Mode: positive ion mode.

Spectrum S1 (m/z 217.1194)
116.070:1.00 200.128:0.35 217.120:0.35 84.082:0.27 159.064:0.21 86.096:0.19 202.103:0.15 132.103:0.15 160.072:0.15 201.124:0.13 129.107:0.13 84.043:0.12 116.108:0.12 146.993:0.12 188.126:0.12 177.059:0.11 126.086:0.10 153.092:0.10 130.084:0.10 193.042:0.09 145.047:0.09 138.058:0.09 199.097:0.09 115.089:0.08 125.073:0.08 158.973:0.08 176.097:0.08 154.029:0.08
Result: Ion formula C9H17N2O4+; adduct and structure open. This scan alone may not settle the call. Elutes at 39 s.

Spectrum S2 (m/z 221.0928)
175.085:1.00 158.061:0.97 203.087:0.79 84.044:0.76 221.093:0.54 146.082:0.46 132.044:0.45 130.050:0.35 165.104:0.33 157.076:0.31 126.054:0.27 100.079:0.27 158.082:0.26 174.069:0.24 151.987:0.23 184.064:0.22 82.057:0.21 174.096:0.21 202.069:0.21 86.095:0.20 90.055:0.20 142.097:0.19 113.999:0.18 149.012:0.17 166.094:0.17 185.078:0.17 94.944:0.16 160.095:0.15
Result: Ion C11H13N2O3+, likely [M+H]+ of C11H12N2O3; structure open. Elutes at 42 s.

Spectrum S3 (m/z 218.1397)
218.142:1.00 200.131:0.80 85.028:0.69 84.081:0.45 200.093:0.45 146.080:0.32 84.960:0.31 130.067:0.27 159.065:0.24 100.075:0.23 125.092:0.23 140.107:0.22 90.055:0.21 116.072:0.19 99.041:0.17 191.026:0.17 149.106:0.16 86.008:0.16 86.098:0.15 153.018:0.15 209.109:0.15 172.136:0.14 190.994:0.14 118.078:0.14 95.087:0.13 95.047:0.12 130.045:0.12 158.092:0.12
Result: Mass differences fit C3H9N to 159.065. Small ions: 90.055 C3H8NO2+, 84.081 C5H10N+. Elutes at 44 s.

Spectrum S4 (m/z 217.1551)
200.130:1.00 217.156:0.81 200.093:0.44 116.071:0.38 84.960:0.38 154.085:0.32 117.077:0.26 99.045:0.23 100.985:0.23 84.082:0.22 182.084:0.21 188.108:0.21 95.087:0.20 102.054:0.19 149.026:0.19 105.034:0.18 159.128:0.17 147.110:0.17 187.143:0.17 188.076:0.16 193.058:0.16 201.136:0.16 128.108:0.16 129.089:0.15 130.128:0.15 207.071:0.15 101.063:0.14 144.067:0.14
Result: Ion formula C10H21N2O3+; adduct and structure open. This scan alone may not settle the call. Much of the strong signal is not assigned to this ion. Elutes at 48 s.

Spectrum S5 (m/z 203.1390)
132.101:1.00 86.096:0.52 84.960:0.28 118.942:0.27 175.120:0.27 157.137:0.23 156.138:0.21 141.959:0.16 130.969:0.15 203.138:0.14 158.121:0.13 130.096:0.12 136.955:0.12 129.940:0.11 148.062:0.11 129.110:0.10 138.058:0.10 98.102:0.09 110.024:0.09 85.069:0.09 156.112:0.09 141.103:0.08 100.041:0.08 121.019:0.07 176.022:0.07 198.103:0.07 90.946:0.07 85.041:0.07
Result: Ion C9H19N2O3+, likely [M+H]+ of C9H18N2O3; structure open. Elutes at 58 s.

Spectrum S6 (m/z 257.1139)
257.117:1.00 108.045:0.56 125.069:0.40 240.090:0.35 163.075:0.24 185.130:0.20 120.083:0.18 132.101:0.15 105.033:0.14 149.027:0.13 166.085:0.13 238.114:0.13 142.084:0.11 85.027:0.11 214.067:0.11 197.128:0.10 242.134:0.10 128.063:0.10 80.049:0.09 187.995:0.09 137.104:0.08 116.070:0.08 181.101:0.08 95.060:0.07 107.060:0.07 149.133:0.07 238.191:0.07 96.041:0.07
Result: Mass differences fit C6H10O5 to 95.060. Small ions: 149.133 C11H17+, 108.045 C6H6NO+, 107.060 C6H7N2+, 95.060 C5H7N2+, 80.049 C5H6N+. Elutes at 67 s.

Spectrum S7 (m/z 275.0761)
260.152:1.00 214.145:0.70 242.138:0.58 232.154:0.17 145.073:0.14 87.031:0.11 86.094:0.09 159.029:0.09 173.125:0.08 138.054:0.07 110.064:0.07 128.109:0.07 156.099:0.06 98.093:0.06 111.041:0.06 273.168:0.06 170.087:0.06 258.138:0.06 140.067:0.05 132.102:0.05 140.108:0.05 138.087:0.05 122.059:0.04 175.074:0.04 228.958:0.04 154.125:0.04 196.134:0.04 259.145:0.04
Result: Small ions: 159.029 C6H7O5+. Elutes at 81 s.

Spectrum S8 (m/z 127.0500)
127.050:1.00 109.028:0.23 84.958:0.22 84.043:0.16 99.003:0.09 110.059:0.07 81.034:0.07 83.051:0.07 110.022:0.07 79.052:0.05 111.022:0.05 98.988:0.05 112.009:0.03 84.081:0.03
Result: Ion formula probably C5H7N2O2+. The call may need more than this one scan. Elutes at 81 s.

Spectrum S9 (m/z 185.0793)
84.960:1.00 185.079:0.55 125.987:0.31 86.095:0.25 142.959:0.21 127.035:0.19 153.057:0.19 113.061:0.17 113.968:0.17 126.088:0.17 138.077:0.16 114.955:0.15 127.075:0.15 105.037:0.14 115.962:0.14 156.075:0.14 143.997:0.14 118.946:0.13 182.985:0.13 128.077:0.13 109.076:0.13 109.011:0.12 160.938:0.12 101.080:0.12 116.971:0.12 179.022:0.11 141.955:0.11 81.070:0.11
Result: Small ions: 109.076 C6H9N2+, 81.070 C6H9+. Elutes at 86 s.

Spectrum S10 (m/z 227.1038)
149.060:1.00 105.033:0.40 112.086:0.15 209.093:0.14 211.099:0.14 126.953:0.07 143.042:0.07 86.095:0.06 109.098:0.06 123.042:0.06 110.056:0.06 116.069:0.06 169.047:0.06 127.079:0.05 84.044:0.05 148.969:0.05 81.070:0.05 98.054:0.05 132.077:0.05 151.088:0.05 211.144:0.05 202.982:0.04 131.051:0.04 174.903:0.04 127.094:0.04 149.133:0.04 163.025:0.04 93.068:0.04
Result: Ion formula probably C10H15N2O4+. Elutes at 89 s.
Chance of each structure for C10H14N2O4 [M+H]+: 10% Carbidopa, CC(Cc1ccc(O)c(O)c1)(NN)C(=O)O | 90% other
Peak formulas, by exact mass: m/z 81.070 C6H9+ loss of C4H6N2O4 | m/z 84.044 C4H6NO+ loss of C6H9NO3 | m/z 105.033 C7H5O+ loss of C3H10N2O3 | m/z 149.060 C9H9O2+ loss of CH6N2O2 | m/z 209.093 C10H13N2O3+ loss of H2O

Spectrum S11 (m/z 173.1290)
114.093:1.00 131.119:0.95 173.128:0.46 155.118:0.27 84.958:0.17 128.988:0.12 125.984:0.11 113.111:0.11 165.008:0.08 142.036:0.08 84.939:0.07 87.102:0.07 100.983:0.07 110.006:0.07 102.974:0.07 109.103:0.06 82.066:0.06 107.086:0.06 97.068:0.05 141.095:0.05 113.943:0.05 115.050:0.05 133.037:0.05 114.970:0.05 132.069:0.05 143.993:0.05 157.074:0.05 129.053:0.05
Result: Ion formula probably C8H17N2O2+. This scan alone may not settle the call. Elutes at 106 s.

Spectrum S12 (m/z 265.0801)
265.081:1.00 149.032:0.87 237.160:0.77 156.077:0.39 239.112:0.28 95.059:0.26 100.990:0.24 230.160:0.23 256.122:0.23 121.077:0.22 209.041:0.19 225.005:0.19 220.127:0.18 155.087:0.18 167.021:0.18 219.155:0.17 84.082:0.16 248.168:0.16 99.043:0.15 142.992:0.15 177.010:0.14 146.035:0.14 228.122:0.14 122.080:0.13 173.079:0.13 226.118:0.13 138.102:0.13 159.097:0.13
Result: Ion formula C10H14N2NaO5+; adduct and structure open. Another ion of the same compound would help confirm this. Much of the strong signal is not assigned to this ion. Elutes at 117 s.

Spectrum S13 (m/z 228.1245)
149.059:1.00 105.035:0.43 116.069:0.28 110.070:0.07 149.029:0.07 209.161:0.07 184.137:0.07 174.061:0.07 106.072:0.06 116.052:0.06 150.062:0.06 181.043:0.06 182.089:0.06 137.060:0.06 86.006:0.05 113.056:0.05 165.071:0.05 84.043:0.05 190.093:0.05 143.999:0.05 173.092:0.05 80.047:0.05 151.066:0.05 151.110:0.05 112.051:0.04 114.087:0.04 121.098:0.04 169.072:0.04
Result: Ion formula C11H18NO4+; adduct and structure open. This scan alone may not settle the call. Elutes at 133 s.
Chance of each structure for C11H14O4 [M+NH4]+: 26% 2-(2-Hydroxyethoxy)ethyl benzoate, O=C(OCCOCCO)c1ccccc1 | 3% 2-(methoxymethoxy)ethyl benzoate, COCOCCOC(=O)c1ccccc1 | 71% other
Peak formulas, by exact mass: m/z 137.060 C8H9O2+ loss of C3H9NO2 | m/z 149.059 C9H9O2+ loss of C2H9NO2

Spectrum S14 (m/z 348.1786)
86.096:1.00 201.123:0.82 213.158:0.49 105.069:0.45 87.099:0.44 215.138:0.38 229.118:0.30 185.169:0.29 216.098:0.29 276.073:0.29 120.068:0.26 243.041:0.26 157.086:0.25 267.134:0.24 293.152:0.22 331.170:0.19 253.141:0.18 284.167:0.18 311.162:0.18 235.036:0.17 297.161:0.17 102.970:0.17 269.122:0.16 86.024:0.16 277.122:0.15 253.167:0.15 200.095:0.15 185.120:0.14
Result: Small ions: 157.086 C8H13O3+, 105.069 C8H9+, 86.096 C5H12N+, 86.024 C3H4NO2+. Elutes at 140 s.

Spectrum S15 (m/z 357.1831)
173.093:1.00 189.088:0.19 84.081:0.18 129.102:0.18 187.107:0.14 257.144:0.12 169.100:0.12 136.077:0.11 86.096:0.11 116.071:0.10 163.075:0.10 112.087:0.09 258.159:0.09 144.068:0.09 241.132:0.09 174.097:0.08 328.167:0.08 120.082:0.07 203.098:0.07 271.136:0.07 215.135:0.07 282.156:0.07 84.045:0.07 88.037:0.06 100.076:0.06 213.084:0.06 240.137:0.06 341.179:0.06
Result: Small ions: 129.102 C6H13N2O+, 116.071 C5H10NO2+, 112.087 C5H10N3+, 100.076 C5H10NO+, 86.096 C5H12N+, 84.081 C5H10N+, 84.045 C4H6NO+. Elutes at 148 s.

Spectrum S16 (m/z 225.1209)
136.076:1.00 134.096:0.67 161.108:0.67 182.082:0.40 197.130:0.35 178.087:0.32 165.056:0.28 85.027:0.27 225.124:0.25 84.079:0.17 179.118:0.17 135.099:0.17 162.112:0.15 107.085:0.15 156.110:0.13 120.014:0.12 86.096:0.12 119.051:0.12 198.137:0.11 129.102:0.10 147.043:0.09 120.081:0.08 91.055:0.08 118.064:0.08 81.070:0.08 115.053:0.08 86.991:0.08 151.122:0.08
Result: Small ions: 86.096 C5H12N+, 81.070 C6H9+. Elutes at 156 s.

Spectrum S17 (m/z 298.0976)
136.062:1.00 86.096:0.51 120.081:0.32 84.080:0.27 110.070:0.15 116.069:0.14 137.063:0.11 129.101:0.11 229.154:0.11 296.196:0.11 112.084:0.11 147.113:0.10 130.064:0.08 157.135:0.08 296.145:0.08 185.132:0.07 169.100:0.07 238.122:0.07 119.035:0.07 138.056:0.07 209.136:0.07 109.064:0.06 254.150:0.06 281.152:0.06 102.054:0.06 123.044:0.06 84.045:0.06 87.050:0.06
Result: Ion formula probably C11H16N5O3S+. Elutes at 156 s.
Peak formulas, by exact mass: m/z 84.045 C4H6NO+ | m/z 84.080 C5H10N+ | m/z 86.096 C5H12N+ | m/z 109.064 C7H9O+ loss of C4H7N5O2S | m/z 119.035 C5H3N4+ loss of C6H13NO3S | m/z 120.081 C8H10N+ loss of C3H6N4O3S | m/z 123.044 C7H7O2+ loss of C4H9N5OS | m/z 136.062 C5H6N5+ loss of C6H10O3S

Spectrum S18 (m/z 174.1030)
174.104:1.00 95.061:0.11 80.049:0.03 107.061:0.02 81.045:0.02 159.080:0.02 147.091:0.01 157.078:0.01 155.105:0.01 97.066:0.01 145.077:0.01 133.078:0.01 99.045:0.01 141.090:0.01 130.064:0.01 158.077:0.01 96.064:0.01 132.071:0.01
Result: Ion C10H12N3+, likely [M+H]+ of C10H11N3; structure open. Elutes at 159 s.
Peak formulas, by exact mass: m/z 80.049 C5H6N+ loss of C5H6N2 | m/z 81.045 C4H5N2+ loss of C6H7N | m/z 95.061 C5H7N2+ loss of C5H5N | m/z 107.061 C6H7N2+ loss of C4H5N | m/z 147.091 C9H11N2+ loss of HCN | m/z 159.080 C9H9N3+• | m/z 174.104 C10H12N3+ (precursor)

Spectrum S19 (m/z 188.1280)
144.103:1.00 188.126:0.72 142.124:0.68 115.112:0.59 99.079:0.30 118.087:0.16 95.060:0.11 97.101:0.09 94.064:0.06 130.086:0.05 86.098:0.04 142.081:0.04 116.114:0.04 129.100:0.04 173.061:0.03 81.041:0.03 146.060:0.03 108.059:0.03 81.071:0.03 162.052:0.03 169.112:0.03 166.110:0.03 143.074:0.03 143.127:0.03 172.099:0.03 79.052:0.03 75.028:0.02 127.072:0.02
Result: Small ions: 144.103 C7H14NO2+, 118.087 C5H12NO2+, 115.112 C7H15O+, 97.101 C7H13+. Elutes at 161 s.

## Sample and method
Organism or sample type: Homo sapiens
Instrument: maXis
Preparation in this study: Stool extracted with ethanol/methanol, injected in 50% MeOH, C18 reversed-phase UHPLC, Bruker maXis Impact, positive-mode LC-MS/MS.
Material: stool
Recent antibiotic use: <6 months
Clinical group: rotavirus vaccine non-responder
Extract: ethanol extraction
Project: CMI - UVA Fecal Metabolomics 10.11.2018
